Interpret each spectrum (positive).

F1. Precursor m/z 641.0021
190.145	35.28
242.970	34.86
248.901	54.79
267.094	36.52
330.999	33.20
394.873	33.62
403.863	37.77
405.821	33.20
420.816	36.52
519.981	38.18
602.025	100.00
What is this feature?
Reads as inorganic or metal-containing ion. Estimated probability 0.65. Observed at 162 s.

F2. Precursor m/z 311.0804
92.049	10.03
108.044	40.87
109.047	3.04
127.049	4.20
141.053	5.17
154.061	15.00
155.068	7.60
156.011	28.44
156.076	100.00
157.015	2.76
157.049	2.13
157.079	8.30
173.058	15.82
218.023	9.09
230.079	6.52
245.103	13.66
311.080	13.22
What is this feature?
[M+H]+ of C12H14N4O4S, probably Sulfadimethoxine, COc1cc(NS(=O)(=O)c2ccc(N)cc2)nc(OC)n1. Class: Benzene and substituted derivatives. Estimated probability 0.79. Observed at 229 s.
Assigned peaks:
- m/z 311.080 C12H15N4O4S+ (precursor)
- m/z 245.103 C12H13N4O2+ (H2O2S lost)
- m/z 218.023 C6H8N3O4S+ from *S(=O)(=O)Nc1cc(OC)nc(OC)n1
- m/z 173.058 C9H7N3O+•
- m/z 156.076 C6H10N3O2+ from *Nc1cc(OC)nc(OC)n1
- m/z 156.011 C6H6NO2S+ from *S(=O)(=O)c1ccc(N)cc1
- m/z 154.061 C6H8N3O2+ from *Nc1cc(OC)nc(OC)n1
- m/z 127.049 C5H7N2O2+ (C7H8N2O2S lost)
- m/z 108.044 C6H6NO+
- m/z 92.049 C6H6N+ from *c1ccc(N)cc1
Structure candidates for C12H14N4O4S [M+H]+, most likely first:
- Sulfadimethoxine, COc1cc(NS(=O)(=O)c2ccc(N)cc2)nc(OC)n1 79%
- sulphamoprine, COc1cc(OC)nc(NS(=O)(=O)c2ccc(N)cc2)n1 9%
- Sulfadoxine, COc1ncnc(NS(=O)(=O)c2ccc(N)cc2)c1OC 5%
- not listed 7%

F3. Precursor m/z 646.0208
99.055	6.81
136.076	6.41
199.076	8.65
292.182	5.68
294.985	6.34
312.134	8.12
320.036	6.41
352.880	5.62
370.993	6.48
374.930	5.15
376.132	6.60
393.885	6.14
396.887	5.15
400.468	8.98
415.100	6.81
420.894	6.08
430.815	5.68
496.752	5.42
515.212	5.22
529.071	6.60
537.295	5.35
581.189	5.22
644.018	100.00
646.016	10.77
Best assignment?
No formula scored well. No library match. Observed at 286 s.

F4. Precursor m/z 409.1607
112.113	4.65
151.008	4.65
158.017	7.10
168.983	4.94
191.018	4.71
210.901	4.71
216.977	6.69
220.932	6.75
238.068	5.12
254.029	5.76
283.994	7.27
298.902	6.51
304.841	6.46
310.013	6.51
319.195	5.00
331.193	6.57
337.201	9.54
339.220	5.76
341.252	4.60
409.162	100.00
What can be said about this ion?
Best ion formula, uncertain: C22H26NaO6+. A better scan would help confirm this. Observed at 302 s.

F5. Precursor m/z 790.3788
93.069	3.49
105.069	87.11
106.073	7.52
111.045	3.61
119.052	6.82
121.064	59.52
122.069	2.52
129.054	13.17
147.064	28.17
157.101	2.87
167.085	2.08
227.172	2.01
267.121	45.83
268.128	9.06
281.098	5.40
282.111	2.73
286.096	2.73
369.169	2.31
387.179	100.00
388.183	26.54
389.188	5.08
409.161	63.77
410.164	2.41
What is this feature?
Best ion formula, uncertain: C44H56NO12+. This ion alone may not settle the call. Estimated probability 0.72. Observed at 316 s.
Assigned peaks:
- m/z 387.179 C22H27O6+
- m/z 147.064 C6H11O4+
- m/z 129.054 C6H9O3+
- m/z 121.064 C8H9O+
- m/z 105.069 C8H9+

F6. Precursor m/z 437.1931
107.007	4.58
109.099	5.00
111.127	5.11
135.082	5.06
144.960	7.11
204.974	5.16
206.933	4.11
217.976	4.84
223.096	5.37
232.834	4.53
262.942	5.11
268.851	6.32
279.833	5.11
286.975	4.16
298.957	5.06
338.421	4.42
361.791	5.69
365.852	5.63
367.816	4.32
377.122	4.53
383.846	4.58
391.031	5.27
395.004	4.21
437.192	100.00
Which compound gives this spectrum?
Best ion formula, uncertain: C24H30NaO6+. A better scan would help confirm this. Observed at 345 s.

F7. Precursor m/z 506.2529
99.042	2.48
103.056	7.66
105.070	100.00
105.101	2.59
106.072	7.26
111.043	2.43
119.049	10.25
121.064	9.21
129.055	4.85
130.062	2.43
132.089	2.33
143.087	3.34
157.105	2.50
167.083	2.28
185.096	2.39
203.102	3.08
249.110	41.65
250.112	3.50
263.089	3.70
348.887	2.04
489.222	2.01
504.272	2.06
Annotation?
[M+NH4]+ of C30H32O6; a weak lead is Cc1ccc(C2OCC(C3OC(c4ccc(C)cc4)OC4COC(c5ccc(C)cc5)OC43)O2)cc1 or something close to it. Estimated probability 0.51. Observed at 451 s.
Assigned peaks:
- m/z 249.110 C14H17O4+
- m/z 129.055 C6H9O3+
- m/z 121.064 C8H9O+
- m/z 119.049 C8H7O+
- m/z 105.070 C8H9+
Structure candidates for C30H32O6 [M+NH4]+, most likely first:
- Cc1ccc(C2OCC(C3OC(c4ccc(C)cc4)OC4COC(c5ccc(C)cc5)OC43)O2)cc1 19%
- not listed 81%

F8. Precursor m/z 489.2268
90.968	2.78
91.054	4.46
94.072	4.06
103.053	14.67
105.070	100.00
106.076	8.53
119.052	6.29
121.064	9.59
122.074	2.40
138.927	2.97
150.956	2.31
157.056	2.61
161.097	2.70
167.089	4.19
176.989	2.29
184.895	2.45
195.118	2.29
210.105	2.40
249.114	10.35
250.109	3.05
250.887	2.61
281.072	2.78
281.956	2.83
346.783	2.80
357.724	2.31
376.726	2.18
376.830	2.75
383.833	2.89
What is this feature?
Best ion formula, uncertain: C30H33O6+. This ion alone may not settle the call. Estimated probability 0.83. Observed at 452 s.
Assigned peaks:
- m/z 121.064 C8H9O+
- m/z 105.070 C8H9+
- m/z 103.053 C8H7+
- m/z 91.054 C7H7+

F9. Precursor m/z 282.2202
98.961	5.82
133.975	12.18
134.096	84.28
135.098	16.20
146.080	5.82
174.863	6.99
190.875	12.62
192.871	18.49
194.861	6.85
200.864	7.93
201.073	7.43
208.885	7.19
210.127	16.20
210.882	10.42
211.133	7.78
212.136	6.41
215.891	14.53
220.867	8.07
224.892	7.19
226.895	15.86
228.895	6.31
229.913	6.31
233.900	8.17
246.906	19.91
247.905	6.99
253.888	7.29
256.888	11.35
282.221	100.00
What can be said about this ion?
The ion is C20H28N+. A better scan would help confirm this. Observed at 490 s.

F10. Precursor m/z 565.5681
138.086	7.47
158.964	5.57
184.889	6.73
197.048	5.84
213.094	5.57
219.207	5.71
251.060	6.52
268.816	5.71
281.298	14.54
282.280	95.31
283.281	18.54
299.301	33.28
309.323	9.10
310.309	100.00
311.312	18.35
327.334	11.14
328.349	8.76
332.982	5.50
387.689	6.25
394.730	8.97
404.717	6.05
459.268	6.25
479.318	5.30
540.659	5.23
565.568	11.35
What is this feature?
The ion is C36H73N2O2+. A better scan would help confirm this. Observed at 534 s.

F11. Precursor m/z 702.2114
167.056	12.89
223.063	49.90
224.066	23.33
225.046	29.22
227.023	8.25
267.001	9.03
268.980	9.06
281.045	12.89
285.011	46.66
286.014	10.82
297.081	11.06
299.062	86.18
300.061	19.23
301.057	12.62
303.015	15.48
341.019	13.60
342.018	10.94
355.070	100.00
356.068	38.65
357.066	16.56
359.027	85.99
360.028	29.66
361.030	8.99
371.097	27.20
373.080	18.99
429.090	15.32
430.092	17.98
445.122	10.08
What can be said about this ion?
Reads as siloxane background ion. Estimated probability 0.95. Observed at 558 s.

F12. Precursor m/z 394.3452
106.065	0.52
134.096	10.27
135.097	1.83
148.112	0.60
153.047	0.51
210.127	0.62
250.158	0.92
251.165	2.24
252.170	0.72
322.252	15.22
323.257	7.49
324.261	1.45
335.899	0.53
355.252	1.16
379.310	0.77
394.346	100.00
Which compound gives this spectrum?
[M+H]+ of C28H43N; best candidate, uncertain: DODPA, CC(C)(C)CC(C)(C)c1ccc(Nc2ccc(C(C)(C)CC(C)(C)C)cc2)cc1. Class: Benzene and substituted derivatives. Estimated probability 0.68. Observed at 580 s.
Assigned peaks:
- m/z 394.346 C28H44N+ (precursor)
- m/z 322.252 C23H32N+ (C5H12 lost)
- m/z 210.127 C15H16N+ (C13H28 lost)
- m/z 134.096 C9H12N+
Structure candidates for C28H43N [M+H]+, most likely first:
- DODPA, CC(C)(C)CC(C)(C)c1ccc(Nc2ccc(C(C)(C)CC(C)(C)C)cc2)cc1 68%
- CCCCCC(C)(C)c1ccc(Nc2ccc(C(C)(C)CCCCC)cc2)cc1 12%
- CCC(C)(C)C(C)(C)c1ccc(Nc2ccc(C(C)(C)C(C)(C)CC)cc2)cc1 4%
- not listed 16%

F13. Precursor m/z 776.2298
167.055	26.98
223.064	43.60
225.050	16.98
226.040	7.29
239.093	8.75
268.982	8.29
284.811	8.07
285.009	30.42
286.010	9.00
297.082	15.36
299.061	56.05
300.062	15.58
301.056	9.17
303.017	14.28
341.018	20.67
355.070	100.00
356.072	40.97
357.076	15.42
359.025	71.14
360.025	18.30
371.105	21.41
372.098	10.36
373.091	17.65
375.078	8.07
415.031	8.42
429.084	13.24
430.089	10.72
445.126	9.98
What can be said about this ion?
Reads as siloxane background ion. Estimated probability 0.95. Observed at 582 s.

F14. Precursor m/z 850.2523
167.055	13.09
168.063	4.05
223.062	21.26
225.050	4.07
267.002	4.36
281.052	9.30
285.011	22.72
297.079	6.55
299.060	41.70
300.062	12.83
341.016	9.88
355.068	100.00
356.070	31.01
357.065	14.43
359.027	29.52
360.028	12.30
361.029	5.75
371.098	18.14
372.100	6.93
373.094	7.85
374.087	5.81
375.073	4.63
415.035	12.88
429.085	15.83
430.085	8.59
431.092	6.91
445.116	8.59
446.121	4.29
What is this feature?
Reads as siloxane background ion. Estimated probability 0.95. Observed at 604 s.

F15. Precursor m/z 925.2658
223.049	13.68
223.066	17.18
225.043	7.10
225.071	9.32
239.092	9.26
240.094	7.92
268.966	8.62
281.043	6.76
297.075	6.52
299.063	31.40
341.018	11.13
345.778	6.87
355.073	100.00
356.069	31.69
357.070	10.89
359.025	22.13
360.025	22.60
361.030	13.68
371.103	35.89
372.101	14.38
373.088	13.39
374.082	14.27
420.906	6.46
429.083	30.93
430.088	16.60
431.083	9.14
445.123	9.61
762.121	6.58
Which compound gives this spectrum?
Reads as siloxane background ion. Estimated probability 0.95. Observed at 628 s.

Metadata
Mass spectrometer: impact
Run type: blank
Method: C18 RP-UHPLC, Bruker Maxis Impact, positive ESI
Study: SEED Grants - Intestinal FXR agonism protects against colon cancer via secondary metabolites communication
